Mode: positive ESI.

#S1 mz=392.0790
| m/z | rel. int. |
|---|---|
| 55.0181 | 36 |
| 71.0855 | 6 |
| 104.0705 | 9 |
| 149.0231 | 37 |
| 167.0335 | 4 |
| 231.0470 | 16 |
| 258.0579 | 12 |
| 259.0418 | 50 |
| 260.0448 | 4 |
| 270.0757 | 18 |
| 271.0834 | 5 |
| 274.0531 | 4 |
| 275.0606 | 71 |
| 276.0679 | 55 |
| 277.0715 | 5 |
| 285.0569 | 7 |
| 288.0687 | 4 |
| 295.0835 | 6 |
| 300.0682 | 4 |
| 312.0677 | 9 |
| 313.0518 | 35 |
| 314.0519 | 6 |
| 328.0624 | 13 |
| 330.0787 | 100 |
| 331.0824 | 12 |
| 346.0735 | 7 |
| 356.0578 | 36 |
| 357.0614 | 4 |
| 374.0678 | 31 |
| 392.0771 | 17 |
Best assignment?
Reads as metal adduct ion. Observed at 250 s.

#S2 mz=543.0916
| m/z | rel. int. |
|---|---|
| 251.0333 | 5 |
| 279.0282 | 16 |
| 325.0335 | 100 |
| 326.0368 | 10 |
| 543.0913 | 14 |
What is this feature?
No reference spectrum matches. Candidate ion formulas, none certain: C21H23N2O13S+ 0.29. Observed at 251 s.

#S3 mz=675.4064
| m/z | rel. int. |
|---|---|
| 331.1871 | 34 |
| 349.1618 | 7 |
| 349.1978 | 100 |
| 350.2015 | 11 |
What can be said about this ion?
Best ion formula, uncertain: C36H60NaO10+. Observed at 252 s.

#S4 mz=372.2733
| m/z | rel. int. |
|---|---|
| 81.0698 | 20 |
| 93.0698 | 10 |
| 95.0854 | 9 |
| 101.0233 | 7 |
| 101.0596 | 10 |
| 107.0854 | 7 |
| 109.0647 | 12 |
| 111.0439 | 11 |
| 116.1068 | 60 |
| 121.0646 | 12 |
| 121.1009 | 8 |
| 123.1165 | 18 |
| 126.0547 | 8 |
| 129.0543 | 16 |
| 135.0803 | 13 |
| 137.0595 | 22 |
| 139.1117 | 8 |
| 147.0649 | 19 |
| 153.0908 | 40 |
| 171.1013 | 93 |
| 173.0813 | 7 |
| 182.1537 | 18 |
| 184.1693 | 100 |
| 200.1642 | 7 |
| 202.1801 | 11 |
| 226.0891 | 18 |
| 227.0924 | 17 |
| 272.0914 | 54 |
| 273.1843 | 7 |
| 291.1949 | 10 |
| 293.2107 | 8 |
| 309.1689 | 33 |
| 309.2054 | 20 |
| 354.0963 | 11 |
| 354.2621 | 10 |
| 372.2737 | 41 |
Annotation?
Assigned ions: 309.2054 C18H29O4+, 184.1693 C11H22NO+, 171.1013 C9H15O3+, 153.0908 C9H13O2+, 137.0595 C8H9O2+, 116.1068 C6H14NO+. Best ion formula, uncertain: C20H38NO5+. Observed at 252 s.

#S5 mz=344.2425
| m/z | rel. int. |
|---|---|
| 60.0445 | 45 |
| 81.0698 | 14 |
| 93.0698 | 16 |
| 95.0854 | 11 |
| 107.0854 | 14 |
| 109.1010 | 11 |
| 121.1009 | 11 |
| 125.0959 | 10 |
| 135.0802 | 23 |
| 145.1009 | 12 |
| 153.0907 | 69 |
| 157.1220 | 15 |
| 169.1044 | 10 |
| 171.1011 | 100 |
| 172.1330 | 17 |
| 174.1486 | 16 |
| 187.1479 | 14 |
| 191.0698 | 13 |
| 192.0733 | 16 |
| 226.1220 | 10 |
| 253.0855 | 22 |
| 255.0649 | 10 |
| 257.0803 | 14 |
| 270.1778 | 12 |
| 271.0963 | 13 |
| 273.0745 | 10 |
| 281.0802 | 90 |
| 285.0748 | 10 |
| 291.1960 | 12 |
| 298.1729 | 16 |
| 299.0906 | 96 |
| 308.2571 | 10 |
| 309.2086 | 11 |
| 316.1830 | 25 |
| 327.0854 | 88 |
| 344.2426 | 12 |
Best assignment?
Peaks explained: 171.1011 C9H15O3+, 153.0907 C9H13O2+, 60.0445 C2H6NO+. Best ion formula, uncertain: C18H34NO5+. Observed at 253 s.

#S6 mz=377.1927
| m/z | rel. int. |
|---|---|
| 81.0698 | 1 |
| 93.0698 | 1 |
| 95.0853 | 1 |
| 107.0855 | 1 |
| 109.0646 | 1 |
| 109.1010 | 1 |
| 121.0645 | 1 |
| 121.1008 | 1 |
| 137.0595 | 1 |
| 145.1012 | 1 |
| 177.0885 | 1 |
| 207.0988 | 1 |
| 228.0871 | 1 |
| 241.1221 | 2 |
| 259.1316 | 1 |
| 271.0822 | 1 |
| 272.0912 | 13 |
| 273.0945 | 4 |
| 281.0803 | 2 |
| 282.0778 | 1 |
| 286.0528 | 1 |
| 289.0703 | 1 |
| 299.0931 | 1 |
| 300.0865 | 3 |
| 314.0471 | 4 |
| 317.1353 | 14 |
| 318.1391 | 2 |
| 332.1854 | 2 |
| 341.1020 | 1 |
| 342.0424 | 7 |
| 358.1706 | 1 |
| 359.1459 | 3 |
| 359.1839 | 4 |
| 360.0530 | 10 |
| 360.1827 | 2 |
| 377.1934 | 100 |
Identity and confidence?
Fragments: 317.1353 C16H22NaO5+, 259.1316 C16H19O3+, 241.1221 C16H17O2+, 145.1012 C11H13+, 137.0595 C8H9O2+, 81.0698 C6H9+. Best ion formula, uncertain: C19H30NaO6+. Observed at 253 s.

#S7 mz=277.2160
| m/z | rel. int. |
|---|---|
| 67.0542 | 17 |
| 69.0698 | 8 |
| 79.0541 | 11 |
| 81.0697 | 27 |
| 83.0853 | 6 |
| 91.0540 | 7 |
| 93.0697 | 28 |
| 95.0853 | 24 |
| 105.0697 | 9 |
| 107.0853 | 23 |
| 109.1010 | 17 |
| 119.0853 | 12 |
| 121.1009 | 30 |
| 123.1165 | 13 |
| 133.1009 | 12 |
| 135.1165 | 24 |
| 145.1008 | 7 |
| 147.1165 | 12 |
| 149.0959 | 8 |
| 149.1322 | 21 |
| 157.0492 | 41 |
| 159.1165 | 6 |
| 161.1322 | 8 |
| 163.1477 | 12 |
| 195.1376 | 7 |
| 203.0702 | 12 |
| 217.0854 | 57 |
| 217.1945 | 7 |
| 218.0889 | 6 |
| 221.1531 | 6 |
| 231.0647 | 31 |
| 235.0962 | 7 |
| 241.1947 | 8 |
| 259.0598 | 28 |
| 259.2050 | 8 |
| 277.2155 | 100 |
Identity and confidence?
Assigned ions: 135.1165 C10H15+, 93.0697 C7H9+, 81.0697 C6H9+. Ion formula C18H29O2+; adduct and structure open. Likely class: Fatty Acyls. Observed at 253 s.

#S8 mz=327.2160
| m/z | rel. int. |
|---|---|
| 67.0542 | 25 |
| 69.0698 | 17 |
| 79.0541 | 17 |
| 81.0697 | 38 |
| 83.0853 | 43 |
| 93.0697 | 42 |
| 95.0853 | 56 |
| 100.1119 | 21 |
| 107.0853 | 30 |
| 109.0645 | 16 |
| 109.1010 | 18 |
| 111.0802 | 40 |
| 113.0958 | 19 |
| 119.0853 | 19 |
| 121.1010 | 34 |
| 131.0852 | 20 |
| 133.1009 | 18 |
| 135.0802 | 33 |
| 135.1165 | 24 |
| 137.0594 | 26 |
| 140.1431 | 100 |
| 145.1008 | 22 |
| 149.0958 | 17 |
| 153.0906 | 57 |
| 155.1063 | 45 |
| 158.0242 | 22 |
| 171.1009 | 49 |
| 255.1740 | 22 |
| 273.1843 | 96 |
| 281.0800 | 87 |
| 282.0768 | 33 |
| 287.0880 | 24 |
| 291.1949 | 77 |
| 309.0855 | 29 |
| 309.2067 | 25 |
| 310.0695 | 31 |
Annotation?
Fragment formulas: 291.1949 C18H27O3+, 273.1843 C18H25O2+, 153.0906 C9H13O2+. Best ion formula, uncertain: C18H31O5+. Observed at 253 s.

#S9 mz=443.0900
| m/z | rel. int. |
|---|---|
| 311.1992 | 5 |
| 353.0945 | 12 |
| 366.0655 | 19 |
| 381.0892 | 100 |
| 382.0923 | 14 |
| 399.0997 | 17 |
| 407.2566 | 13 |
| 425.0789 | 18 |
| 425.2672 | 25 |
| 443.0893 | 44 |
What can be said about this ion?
Main product ions: 425.0789 C21H17N2O6S+, 399.0997 C20H19N2O5S+, 381.0892 C20H17N2O4S+, 353.0945 C19H17N2O3S+. Likely formula C21H18N2O7S ([M+H]+, ion C21H19N2O7S+). Observed at 256 s.

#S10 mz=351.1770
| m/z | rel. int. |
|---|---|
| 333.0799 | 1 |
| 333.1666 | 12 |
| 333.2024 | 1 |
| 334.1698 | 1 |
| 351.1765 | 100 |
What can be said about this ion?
Best ion formula, uncertain: C17H28NaO6+. Observed at 258 s.

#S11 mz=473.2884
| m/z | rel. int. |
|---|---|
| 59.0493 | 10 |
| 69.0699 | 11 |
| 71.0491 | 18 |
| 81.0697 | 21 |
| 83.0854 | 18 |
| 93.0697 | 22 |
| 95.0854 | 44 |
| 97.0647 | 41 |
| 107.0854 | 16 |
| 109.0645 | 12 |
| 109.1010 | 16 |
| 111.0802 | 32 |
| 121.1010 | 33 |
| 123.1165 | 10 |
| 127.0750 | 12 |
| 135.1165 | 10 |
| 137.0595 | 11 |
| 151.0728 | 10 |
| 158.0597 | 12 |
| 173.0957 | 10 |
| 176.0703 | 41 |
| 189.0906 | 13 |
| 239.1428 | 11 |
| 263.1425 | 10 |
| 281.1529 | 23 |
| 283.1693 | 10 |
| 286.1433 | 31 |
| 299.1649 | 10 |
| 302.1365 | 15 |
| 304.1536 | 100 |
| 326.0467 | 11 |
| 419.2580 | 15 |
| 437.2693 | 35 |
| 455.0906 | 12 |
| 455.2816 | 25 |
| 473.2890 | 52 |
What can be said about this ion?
Ion formula C28H41O6+; adduct and structure open. A better scan would help confirm this. Observed at 259 s.

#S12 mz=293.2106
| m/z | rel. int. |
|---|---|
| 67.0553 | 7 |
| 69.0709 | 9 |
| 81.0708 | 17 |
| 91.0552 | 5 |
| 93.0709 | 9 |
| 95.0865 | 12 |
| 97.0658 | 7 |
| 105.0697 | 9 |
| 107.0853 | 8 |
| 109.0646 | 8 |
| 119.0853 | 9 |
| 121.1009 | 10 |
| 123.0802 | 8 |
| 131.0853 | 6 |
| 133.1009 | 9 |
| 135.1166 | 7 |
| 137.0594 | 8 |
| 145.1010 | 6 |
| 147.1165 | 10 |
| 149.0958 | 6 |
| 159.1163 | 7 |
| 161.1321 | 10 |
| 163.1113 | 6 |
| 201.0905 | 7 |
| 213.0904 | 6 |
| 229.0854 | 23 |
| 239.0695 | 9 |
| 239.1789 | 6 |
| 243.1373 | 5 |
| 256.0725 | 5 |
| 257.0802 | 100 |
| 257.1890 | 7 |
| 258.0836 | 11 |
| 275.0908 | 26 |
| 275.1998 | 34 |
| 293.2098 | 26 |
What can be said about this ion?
Fragment formulas: 275.1998 C18H27O2+, 161.1321 C12H17+, 147.1165 C11H15+, 133.1009 C10H13+, 119.0853 C9H11+, 105.0697 C8H9+. Ion formula C18H29O3+; adduct and structure open. Some main peaks are unassigned, so the spectrum may be mixed. Observed at 259 s.

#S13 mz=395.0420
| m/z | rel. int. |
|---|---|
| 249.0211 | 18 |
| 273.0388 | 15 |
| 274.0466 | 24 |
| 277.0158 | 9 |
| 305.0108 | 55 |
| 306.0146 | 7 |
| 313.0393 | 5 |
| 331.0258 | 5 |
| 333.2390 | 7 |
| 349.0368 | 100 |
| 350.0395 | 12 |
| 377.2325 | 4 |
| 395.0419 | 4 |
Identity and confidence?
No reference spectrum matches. Candidate ion formulas, none certain: C17H15O9S+ 0.53. If right, neutral C17H14O9S, [M+H]+. If C17H15O9S+: fragment formulas: 349.0368 C16H13O7S+, 305.0108 C14H9O6S+, 249.0211 C12H9O4S+. Mass differences fit CH2O2 to 349.0368. Observed at 260 s.

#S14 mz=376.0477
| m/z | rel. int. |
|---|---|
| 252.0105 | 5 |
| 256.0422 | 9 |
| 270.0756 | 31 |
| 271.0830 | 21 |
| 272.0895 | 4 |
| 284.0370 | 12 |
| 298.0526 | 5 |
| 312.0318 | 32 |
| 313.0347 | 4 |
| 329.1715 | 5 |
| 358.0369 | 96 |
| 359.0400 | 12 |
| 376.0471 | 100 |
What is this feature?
Peaks explained: 358.0369 C17H12NO6S+, 312.0318 C16H10NO4S+, 284.0370 C15H10NO3S+, 270.0756 C15H12NO4+. Likely formula C17H13NO7S ([M+H]+, ion C17H14NO7S+). Observed at 260 s.

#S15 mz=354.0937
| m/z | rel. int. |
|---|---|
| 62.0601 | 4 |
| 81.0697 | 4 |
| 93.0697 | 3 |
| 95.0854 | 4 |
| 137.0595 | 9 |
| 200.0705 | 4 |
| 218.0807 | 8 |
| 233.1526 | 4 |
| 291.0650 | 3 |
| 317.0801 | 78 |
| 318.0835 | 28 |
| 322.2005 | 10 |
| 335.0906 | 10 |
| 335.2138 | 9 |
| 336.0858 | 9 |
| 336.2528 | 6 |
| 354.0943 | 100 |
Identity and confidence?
Best ion formula, uncertain: C17H17NNaO6+. A better scan would help confirm this. Observed at 261 s.

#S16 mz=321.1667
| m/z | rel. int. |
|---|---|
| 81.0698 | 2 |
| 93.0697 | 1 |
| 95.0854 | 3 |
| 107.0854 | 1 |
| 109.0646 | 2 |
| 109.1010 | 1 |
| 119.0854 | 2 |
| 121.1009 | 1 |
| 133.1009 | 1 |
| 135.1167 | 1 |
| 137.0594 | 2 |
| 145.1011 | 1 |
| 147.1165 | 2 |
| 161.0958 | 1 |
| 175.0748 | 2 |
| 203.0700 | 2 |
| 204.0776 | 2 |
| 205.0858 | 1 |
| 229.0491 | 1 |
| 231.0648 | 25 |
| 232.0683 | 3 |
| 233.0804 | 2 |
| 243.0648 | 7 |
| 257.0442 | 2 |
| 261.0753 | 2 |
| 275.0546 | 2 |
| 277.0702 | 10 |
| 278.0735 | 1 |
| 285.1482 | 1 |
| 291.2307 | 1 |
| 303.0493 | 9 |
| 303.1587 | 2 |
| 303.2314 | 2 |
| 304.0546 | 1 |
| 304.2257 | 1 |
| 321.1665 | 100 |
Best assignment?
Ion formula C16H26NaO5+; adduct and structure open. This ion alone may not settle the call. Observed at 261 s.

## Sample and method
Organism or sample type: Alternaria
Instrument: Q Exactive
Extract: ethyl acetate
Method: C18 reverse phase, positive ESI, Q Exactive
Time: 3 weeks
Material: fungal culture extract
Title: Chemical and Genetic Fungal Diversity
Tags: LCMS, ALTERNARIA
